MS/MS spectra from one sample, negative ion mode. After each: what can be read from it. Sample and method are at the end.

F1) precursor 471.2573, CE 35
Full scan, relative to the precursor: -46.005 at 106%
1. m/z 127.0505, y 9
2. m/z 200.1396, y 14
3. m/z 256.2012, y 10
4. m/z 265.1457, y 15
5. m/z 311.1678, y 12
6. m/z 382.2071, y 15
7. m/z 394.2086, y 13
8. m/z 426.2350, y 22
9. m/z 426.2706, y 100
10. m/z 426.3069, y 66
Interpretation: Composition C22H40NaO9-; not identified further. Another ion of the same compound would help confirm this. Some main peaks are unassigned, so the spectrum may be mixed. Eluted at 1.8 min.

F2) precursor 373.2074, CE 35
1. m/z 127.0509, y 9, id C5H7N2O2-
2. m/z 151.0867, y 10, id C8H11N2O-
3. m/z 297.1550, y 35, id C13H21N4O4- loss of C3H8O2
4. m/z 297.1920, y 12, id C14H25N4O3- loss of C2H4O3
5. m/z 299.2073, y 10, id C14H27N4O3- loss of C2H2O3
6. m/z 309.1911, y 10, id C15H25N4O3- loss of CH2O2 + H2O
7. m/z 327.1659, y 50, id C14H23N4O5- loss of C2H6O
8. m/z 327.2021, y 100, id C15H27N4O4- loss of CH2O2
9. m/z 327.2386, y 21
10. m/z 357.0124, y 10
Interpretation: Best ion formula, uncertain: C16H29N4O6-. Confidence 0.60. The spectrum may be mixed. Eluted at 1.8 min.

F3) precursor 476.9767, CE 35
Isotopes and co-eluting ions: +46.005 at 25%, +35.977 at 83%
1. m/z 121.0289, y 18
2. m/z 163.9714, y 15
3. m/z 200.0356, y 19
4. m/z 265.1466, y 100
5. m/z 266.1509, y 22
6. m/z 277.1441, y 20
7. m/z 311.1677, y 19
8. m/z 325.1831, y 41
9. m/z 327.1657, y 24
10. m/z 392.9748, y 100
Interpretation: Reads as inorganic or metal-containing ion. This scan alone may not settle the call. Confidence 0.78. Eluted at 1.8 min.

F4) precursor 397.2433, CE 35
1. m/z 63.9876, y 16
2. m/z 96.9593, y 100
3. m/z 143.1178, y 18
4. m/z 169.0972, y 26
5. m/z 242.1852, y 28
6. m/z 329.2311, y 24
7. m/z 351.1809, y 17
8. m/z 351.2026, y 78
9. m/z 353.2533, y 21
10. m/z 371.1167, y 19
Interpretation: Unassigned. The spectrum may be mixed. Eluted at 1.8 min.

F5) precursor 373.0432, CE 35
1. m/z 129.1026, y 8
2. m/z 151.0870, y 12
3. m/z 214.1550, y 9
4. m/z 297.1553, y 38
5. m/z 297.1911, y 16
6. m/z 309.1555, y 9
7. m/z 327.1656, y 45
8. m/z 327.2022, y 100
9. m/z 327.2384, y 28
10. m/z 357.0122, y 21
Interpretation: Unknown. The spectrum may be mixed. Eluted at 1.8 min.

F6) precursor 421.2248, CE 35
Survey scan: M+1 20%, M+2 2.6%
1. m/z 80.9646, y 81, id HO3S-
2. m/z 353.1985, y 4, id C16H33O6S- loss of C4H4O
3. m/z 375.2729, y 5
4. m/z 421.2247, y 100, id C20H37O7S- (precursor)
Interpretation: Ion C20H37O7S-, likely [M-H]- of C20H38O7S; structure open. Confidence 0.86. Eluted at 1.8 min.
Possible structures for C20H38O7S [M-H]- (probability): 0.26 Docusate, CCCCC(CC)COC(=O)CC(C(=O)OCC(CC)CCCC)S(=O)(=O)O; 0.10 1,4-dioctoxy-1,4-dioxobutane-2-sulfonic acid, CCCCCCCCOC(=O)CC(C(=O)OCCCCCCCC)S(=O)(=O)O; 0.08 2,3-bis(2-ethylhexyl)-2-sulfobutanedioic acid, CCCCC(CC)CC(C(=O)O)C(CC(CC)CCCC)(C(=O)O)S(=O)(=O)O; 0.56 none of these

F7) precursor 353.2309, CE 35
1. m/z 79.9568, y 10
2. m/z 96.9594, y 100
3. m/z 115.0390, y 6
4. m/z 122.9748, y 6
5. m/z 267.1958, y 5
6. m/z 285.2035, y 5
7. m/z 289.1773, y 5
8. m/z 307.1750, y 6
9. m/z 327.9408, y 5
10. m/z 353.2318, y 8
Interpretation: Best ion formula, uncertain: C20H33O5-. This scan alone may not settle the call. The spectrum may be mixed. Eluted at 1.8 min.

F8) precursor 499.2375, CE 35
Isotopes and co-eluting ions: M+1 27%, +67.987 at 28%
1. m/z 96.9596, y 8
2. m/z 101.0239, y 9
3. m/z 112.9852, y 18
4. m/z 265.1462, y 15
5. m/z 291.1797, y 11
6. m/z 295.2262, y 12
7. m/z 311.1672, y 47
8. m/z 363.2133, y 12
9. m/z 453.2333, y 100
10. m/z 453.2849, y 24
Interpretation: Composition C21H39O13-; not identified further. Eluted at 1.8 min.

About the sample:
Sample origin: Homo sapiens
MS platform: Obitrap ID-X Tribrid
Method: HILIC, negative ESI, metabolomics
Decomposition stage: Fresh
Time: 2-10 days (fresh, pre-placement)
Clinical group: deceased body donor
Material: tibial bone
Project: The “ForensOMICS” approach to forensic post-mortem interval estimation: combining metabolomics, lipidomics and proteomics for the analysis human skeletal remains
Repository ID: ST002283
